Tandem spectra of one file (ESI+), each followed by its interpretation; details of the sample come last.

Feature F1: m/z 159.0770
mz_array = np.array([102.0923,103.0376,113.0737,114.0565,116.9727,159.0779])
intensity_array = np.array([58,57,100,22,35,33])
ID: Ion formula probably C6H11N2O3+. This ion alone may not settle the call. RT 188 s.

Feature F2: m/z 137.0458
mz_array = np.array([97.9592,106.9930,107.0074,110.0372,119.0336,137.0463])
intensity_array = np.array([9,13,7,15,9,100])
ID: Ion formula probably C5H5N4O+. RT 214 s.

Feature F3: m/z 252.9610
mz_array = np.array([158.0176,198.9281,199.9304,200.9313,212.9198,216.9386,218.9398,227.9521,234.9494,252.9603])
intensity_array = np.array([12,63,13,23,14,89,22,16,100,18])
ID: Reads as inorganic or metal-containing ion. A better scan would help confirm this. (p = 0.78). RT 342 s.

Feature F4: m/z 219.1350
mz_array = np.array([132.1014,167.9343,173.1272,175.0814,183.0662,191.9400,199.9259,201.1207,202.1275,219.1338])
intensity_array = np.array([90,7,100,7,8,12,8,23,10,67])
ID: [M+H]+ of C9H18N2O4; a weak lead is Serylleucine, CC(C)CC(NC(=O)C(N)CO)C(=O)O or something close to it. (p = 0.51). RT 721 s.
Fragment ions: 132.1014: C6H14NO2+ (loss of C3H5NO2); 173.1272: C8H17N2O2+ (loss of CH2O2); 219.1338: C9H19N2O4+ precursor
Ranked candidates for C9H18N2O4 [M+H]+: Serylleucine, CC(C)CC(NC(=O)C(N)CO)C(=O)O: 36%; CC(C)CC(NC(=O)C(O)CN)C(=O)O: 15%; Ser-Ile, CCC(C)C(NC(=O)C(N)CO)C(=O)O: 4%; not listed: 45%

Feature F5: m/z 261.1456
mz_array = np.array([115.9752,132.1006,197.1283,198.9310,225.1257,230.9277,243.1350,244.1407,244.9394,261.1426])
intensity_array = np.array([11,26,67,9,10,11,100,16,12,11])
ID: Ion formula probably C11H21N2O5+. (p = 0.59). RT 768 s.
Fragment ions: 132.1006: C6H14NO2+ (loss of C5H7NO3); 197.1283: C10H17N2O2+ (loss of CH2O2 + H2O); 225.1257: C11H17N2O3+ (loss of 2 H2O); 243.1350: C11H19N2O4+ (loss of H2O); 261.1426: C11H21N2O5+ precursor
Ranked candidates for C11H20N2O5 [M+H]+: gamma-Glutamylleucine, CC(C)CC(NC(=O)CCC(N)C(=O)O)C(=O)O: 10%; not listed: 90%

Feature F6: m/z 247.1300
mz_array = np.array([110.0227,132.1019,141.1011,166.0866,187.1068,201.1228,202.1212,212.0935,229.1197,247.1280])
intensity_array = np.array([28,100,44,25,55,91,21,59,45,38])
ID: [M+H]+ of C10H18N2O5; a weak lead is aspartylleucine, CC(C)CC(NC(=O)C(N)CC(=O)O)C(=O)O or something close to it. (p = 0.58). RT 782 s.
Fragment ions: 110.0227: C5H4NO2+ (loss of C5H15NO3); 132.1019: C6H14NO2+ (loss of C4H5NO3); 141.1011: C7H13N2O+ (loss of C3H6O4); 166.0866: C9H12NO2+ (loss of CH7NO3); 187.1068: C8H15N2O3+ (loss of C2H4O2); 201.1228: C9H17N2O3+ (loss of CH2O2); 212.0935: C10H14NO4+ (loss of H2O + NH3); 229.1197: C10H17N2O4+ (loss of H2O); 247.1280: C10H19N2O5+ precursor
Ranked candidates for C10H18N2O5 [M+H]+: aspartylleucine, CC(C)CC(NC(=O)C(N)CC(=O)O)C(=O)O: 58%; Asp-Ile, CCC(C)C(NC(=O)C(N)CC(=O)O)C(=O)O: 11%; not listed: 31%

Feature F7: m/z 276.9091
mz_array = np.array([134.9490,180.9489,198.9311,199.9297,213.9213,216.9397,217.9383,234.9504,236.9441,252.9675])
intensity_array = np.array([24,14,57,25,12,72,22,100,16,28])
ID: Reads as inorganic or metal-containing ion. (p = 0.80). RT 867 s.

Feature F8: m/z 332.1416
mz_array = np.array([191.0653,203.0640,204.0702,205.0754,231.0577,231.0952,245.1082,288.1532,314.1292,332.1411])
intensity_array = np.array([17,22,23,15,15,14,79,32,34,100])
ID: Likely formula C17H18FN3O3 ([M+H]+, ion C17H19FN3O3+). (p = 0.77). RT 977 s.
Fragment ions: 203.0640: C11H8FN2O+ (loss of C6H11NO2); 231.0577: C12H8FN2O2+ (loss of C5H11NO); 231.0952: C13H12FN2O+ (loss of C4H7NO2); 288.1532: C16H19FN3O+ (loss of CO2); 314.1292: C17H17FN3O2+ (loss of H2O); 332.1411: C17H19FN3O3+ precursor

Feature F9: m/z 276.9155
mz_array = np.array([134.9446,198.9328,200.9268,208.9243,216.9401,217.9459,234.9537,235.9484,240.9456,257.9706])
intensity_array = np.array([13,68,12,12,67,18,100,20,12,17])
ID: Reads as inorganic or metal-containing ion. (p = 0.80). RT 1056 s.

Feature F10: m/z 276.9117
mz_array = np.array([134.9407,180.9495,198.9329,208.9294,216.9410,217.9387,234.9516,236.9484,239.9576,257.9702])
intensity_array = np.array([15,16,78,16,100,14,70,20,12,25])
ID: Reads as inorganic or metal-containing ion. (p = 0.80). RT 1177 s.

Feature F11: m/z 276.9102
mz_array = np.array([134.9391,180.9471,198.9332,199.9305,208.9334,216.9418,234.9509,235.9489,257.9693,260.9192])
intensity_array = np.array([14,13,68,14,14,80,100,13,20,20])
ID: Reads as inorganic or metal-containing ion. (p = 0.80). RT 1221 s.

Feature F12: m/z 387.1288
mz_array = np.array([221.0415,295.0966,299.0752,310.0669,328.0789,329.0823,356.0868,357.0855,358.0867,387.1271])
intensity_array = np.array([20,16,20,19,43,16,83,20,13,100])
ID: Likely Axitinib, CNC(=O)c1ccccc1Sc1ccc2c(C=Cc3ccccn3)[nH]nc2c1 (C22H18N4OS, [M+H]+). (p = 0.76). RT 1264 s.
Fragment ions: 221.0415: C15H9S+ (loss of C7H10N4O); 295.0966: C19H11N4+ (loss of C3H8OS); 310.0669: C21H12NS+ (loss of CH7N3O); 328.0789: C21H14NOS+ (loss of CH5N3); 356.0868: C21H14N3OS+ (loss of CH5N); 387.1271: C22H19N4OS+ precursor
Ranked candidates for C22H18N4OS [M+H]+: Axitinib, CNC(=O)c1ccccc1Sc1ccc2c(C=Cc3ccccn3)[nH]nc2c1: 76%; not listed: 24%

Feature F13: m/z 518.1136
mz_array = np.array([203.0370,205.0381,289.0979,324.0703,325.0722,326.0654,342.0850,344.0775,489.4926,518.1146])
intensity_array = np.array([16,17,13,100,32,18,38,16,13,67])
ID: Likely formula C24H21ClFN3O7 ([M+H]+, ion C24H22ClFN3O7+). (p = 0.83). RT 1278 s.
Ranked candidates for C24H21ClFN3O7 [M+H]+: 1-hydroxymidazolam beta-glucuronide, O=C(O)C1OC(OCc2ncc3n2-c2ccc(Cl)cc2C(c2ccccc2F)=NC3)C(O)C(O)C1O: 38%; 4-hydroxymidazolam beta-glucuronide, Cc1ncc2n1-c1ccc(Cl)cc1C(c1ccccc1F)=NC2OC1OC(C(=O)O)C(O)C(O)C1O: 16%; O=C(O)C1OC(OCc2cnc3n2-c2ccc(Cl)cc2C(c2ccccc2F)=NC3)C(O)C(O)C1O: 7%; not listed: 39%

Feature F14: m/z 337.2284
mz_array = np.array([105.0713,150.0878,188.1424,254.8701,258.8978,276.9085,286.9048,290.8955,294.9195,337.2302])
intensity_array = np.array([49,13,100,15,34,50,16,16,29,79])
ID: Ion formula probably C22H29N2O+. RT 1336 s.

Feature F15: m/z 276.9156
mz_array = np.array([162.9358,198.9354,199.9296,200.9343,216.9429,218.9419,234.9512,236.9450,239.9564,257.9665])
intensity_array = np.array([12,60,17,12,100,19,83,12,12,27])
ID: Reads as inorganic or metal-containing ion. (p = 0.80). RT 1350 s.

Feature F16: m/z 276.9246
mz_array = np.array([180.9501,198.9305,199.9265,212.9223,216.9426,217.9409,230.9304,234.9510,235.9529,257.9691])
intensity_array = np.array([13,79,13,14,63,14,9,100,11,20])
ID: Reads as inorganic or metal-containing ion. (p = 0.80). RT 1360 s.

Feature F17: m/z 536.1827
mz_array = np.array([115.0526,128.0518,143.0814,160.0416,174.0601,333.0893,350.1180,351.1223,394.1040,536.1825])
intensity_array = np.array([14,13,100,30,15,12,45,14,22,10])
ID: [M+H]+ of C23H29N5O8S; a weak lead is CCN1CCN(C(=O)NC(C(=O)NC(C(=O)O)C2NC(C(=O)O)C(C)(C)S2)c2ccccc2)C(=O)C1=O or something close to it. (p = 0.52). RT 1379 s.
Fragment ions: 115.0526: C9H7+; 128.0518: C6H10NS+; 143.0814: C6H11N2O2+; 174.0601: C7H12NO2S+; 536.1825: C23H30N5O8S+ precursor
Ranked candidates for C23H29N5O8S [M+H]+: CCN1CCN(C(=O)NC(C(=O)NC(C(=O)O)C2NC(C(=O)O)C(C)(C)S2)c2ccccc2)C(=O)C1=O: 38%; not listed: 62%

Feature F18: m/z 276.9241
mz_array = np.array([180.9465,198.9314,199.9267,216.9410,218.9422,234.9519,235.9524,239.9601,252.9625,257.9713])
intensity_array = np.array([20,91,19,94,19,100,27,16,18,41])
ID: Reads as inorganic or metal-containing ion. (p = 0.80). RT 1395 s.

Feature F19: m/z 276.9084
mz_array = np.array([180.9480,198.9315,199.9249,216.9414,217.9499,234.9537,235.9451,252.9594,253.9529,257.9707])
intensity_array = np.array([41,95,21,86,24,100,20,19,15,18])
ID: Reads as inorganic or metal-containing ion. (p = 0.80). RT 1445 s.

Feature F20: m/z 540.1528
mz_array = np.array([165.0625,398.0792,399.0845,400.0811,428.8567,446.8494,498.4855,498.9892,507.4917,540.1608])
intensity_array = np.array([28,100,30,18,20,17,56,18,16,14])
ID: [M+Na]+ of C23H27N5O7S; a weak lead is piperacillin, CCN1CCN(C(=O)NC(C(=O)NC2C(=O)N3C2SC(C)(C)C3C(=O)O)c2ccccc2)C(=O)C1=O or something close to it. RT 1608 s.

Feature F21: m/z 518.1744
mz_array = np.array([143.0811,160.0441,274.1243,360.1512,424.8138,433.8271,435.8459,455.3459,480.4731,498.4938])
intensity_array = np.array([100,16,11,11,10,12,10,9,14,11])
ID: [M+H]+ of C23H27N5O7S; a weak lead is piperacillin, CCN1CCN(C(=O)NC(C(=O)NC2C(=O)N3C2SC(C)(C)C3C(=O)O)c2ccccc2)C(=O)C1=O or something close to it. (p = 0.58). RT 1608 s.
Fragment ions: 143.0811: C6H11N2O2+; 160.0441: C6H10NO2S+
Ranked candidates for C23H27N5O7S [M+H]+: piperacillin, CCN1CCN(C(=O)NC(C(=O)NC2C(=O)N3C2SC(C)(C)C3C(=O)O)c2ccccc2)C(=O)C1=O: 58%; not listed: 42%

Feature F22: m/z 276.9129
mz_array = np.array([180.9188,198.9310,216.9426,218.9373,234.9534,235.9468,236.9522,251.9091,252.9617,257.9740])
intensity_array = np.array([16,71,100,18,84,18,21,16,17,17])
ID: Reads as inorganic or metal-containing ion. (p = 0.80). RT 1685 s.

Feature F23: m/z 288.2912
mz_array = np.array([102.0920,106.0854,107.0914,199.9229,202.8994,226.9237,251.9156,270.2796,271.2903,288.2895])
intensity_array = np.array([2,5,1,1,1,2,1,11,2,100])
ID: Ion formula probably C17H38NO2+. (p = 0.86). RT 1836 s.
Fragment ions: 102.0920: C5H12NO+ (loss of C12H26O); 106.0854: C4H12NO2+ (loss of C13H26); 270.2796: C17H36NO+ (loss of H2O); 288.2895: C17H38NO2+ precursor
Ranked candidates for C17H34O2 [M+NH4]+: Methyl hexadecanoate, CCCCCCCCCCCCCCCC(=O)OC: 24%; FA 17:0, CCCCCCCCCCCCCCCCC(=O)O: 6%; not listed: 70%

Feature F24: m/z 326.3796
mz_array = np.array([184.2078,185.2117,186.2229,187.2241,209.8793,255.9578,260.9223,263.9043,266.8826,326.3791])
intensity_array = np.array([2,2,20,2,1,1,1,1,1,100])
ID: [M]+ of C22H48N; a weak lead is Didecyl-dimethylammonium, CCCCCCCCCC[N+](C)(C)CCCCCCCCCC or something close to it. A better scan would help confirm this. (p = 0.56). RT 2244 s.
Fragment ions: 184.2078: C12H26N+ (loss of C10H22); 186.2229: C12H28N+ (loss of C10H20); 326.3791: C22H48N+ precursor
Ranked candidates for C22H48N [M]+: Didecyl-dimethylammonium, CCCCCCCCCC[N+](C)(C)CCCCCCCCCC: 24%; not listed: 76%

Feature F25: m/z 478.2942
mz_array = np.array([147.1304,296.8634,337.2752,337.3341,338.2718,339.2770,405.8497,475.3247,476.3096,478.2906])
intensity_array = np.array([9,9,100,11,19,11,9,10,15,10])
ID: Ion formula probably C23H45NO7P+. (p = 0.85). RT 2319 s.
Fragment ions: 337.2752: C21H37O3+ (loss of C2H8NO4P); 338.2718: C20H36NO3+ (loss of C3H9O4P); 478.2906: C23H45NO7P+ precursor

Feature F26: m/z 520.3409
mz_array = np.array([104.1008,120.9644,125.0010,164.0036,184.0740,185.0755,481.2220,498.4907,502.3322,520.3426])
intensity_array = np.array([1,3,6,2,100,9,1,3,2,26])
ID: Likely the lipid LPC 18:2 (C26H50NO7P, [M+H]+). (p = 0.83). RT 2330 s.
Fragment ions: 125.0010: C2H6O4P+; 520.3426: C26H51NO7P+ precursor

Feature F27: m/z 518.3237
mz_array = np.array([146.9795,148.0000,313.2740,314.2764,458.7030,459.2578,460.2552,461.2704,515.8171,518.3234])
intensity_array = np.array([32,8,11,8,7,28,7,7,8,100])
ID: Ion formula probably C24H50NNaO7P+. RT 2421 s.

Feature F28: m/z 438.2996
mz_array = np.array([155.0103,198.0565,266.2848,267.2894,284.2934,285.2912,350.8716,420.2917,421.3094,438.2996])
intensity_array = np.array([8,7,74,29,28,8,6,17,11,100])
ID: A weak lead: LPE O-16:1, C21H44NO6P, [M+H]+. (p = 0.58). RT 2534 s.
Fragment ions: 155.0103: C3H8O5P+; 266.2848: C18H36N+ (loss of C3H9O6P); 284.2934: C18H38NO+ (loss of C3H7O5P); 420.2917: C21H43NO5P+ (loss of H2O); 438.2996: C21H45NO6P+ precursor

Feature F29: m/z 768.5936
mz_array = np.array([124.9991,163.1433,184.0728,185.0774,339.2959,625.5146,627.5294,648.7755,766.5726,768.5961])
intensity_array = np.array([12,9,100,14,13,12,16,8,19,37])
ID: Likely the lipid PC O-36:4 (C44H82NO7P, [M+H]+). A better scan would help confirm this. (p = 0.77). RT 2616 s.
Fragment ions: 124.9991: C2H6O4P+; 184.0728: C5H15NO4P+; 768.5961: C44H83NO7P+ precursor

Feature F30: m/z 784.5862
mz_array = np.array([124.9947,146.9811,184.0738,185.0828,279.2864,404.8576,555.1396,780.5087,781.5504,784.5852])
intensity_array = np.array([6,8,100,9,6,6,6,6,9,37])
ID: Likely formula C44H82NO8P ([M+H]+, ion C44H83NO8P+). (p = 0.79). RT 2632 s.
Fragment ions: 185.0828: C9H13O4+; 784.5852: C44H83NO8P+ precursor

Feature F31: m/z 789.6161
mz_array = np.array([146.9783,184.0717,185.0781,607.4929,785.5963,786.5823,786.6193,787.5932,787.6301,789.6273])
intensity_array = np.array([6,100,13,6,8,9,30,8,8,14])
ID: Ion formula probably C43H86N2O8P+. RT 2641 s.
Fragment ions: 184.0717: C5H15NO4P+

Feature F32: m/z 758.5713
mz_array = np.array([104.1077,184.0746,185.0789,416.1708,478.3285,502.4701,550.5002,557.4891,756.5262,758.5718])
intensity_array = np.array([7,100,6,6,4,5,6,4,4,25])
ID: A weak lead: PC 34:2, C42H80NO8P, [M+H]+. (p = 0.58). RT 2659 s.
Fragment ions: 104.1077: C5H14NO+; 478.3285: C24H49NO6P+; 550.5002: C31H69NO4P+; 557.4891: C37H65O3+; 758.5718: C42H81NO8P+ precursor

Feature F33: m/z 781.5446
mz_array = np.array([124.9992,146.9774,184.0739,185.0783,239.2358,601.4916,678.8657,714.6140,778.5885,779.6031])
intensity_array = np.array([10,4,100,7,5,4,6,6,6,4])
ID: Ion formula probably C43H78N2O8P+. A better scan would help confirm this. (p = 0.72). RT 2675 s.
Fragment ions: 239.2358: C16H31O+

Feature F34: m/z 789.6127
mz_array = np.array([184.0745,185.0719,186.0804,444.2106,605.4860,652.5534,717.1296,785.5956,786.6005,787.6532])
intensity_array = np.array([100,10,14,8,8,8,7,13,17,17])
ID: Likely formula C43H82NO8P ([M+NH4]+, ion C43H86N2O8P+). (p = 0.77). RT 2682 s.

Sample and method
Species: Homo sapiens
Acquired on: maXis
Study design: Metabolomics of human cystic fibrosis lung tissue samples analysed by mass spectrometry.
Run details: method: maXis instrument; clinical group: cystic fibrosis; material: lung tissue
Dataset: CysticFibrosis LungTissue
